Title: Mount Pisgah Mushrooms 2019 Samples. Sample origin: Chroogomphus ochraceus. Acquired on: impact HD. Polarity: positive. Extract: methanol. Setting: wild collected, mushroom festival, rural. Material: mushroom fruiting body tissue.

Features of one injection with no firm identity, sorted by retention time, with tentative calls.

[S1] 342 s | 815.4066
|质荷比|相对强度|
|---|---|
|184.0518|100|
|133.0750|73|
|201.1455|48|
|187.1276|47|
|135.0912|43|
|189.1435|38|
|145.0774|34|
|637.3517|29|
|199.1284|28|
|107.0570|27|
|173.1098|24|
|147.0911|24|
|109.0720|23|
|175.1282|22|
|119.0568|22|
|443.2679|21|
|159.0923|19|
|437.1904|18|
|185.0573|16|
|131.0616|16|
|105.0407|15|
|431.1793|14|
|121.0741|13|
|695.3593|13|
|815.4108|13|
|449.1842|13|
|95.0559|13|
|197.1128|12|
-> By mass alone: 147.0911 C9H11N2+.

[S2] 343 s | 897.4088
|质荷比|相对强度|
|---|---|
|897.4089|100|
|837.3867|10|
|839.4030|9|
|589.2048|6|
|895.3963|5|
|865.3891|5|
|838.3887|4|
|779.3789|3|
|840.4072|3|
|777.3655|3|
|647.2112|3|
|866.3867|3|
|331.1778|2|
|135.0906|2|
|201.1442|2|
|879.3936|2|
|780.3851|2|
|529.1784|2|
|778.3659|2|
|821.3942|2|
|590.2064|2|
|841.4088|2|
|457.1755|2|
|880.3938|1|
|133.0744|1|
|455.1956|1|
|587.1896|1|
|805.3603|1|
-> Neutral losses: H2O to 879.3936, C2H4O2 to 837.3867.

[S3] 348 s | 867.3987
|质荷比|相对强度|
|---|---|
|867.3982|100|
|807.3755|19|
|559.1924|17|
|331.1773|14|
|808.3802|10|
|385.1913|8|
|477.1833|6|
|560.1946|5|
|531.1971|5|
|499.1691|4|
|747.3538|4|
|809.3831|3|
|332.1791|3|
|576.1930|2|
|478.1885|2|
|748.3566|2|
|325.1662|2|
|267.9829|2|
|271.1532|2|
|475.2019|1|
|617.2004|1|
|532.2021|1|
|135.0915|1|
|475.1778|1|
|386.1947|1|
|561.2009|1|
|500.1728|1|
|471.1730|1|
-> Neutral losses: C2H4O2 to 807.3755.

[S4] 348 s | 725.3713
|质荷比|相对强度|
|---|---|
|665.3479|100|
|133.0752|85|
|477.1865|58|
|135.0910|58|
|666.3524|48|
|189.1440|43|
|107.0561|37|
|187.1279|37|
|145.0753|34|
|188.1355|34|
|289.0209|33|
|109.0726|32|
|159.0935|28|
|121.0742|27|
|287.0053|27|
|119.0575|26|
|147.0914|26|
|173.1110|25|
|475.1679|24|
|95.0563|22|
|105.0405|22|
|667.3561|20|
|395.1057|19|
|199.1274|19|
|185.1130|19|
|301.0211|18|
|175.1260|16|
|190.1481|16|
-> Neutral losses: C2H4O2 to 665.3479. By mass alone: 147.0914 C9H11N2+, 145.0753 C9H9N2+, 133.0752 C8H9N2+.

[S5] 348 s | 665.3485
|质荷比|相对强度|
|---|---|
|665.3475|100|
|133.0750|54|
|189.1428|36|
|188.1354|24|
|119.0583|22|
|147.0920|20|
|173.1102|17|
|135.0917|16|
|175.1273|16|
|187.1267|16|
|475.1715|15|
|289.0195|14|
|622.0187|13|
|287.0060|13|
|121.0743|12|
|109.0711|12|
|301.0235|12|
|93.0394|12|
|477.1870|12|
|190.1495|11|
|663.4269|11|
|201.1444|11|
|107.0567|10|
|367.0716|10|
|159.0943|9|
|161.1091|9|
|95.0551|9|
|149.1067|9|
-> By mass alone: 149.1067 C9H13N2+, 147.0920 C9H11N2+.

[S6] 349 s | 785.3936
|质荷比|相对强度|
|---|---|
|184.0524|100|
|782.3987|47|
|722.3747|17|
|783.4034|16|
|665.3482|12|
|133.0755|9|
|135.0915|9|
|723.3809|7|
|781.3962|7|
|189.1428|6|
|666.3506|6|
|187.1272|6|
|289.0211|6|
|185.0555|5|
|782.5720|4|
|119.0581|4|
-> By mass alone: 133.0755 C8H9N2+.

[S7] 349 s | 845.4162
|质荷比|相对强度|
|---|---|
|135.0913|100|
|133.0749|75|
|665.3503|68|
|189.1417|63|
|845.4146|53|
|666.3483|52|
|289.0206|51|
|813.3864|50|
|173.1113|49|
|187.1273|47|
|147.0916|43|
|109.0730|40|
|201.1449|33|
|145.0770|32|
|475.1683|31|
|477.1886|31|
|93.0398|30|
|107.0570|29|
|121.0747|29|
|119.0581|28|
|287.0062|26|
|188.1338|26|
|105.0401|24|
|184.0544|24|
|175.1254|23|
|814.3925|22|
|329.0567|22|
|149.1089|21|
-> Neutral losses: CH4O to 813.3864, C6H12O6 to 665.3503. By mass alone: 147.0916 C9H11N2+.

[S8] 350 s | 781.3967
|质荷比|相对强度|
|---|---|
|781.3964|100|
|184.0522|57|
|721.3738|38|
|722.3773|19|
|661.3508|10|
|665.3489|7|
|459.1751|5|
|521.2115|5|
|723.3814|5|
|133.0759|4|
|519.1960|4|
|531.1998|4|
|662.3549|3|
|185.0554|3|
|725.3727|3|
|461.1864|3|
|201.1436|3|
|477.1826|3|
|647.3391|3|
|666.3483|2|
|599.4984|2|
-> Neutral losses: C2H4O2 to 721.3738. By mass alone: 133.0759 C8H9N2+.
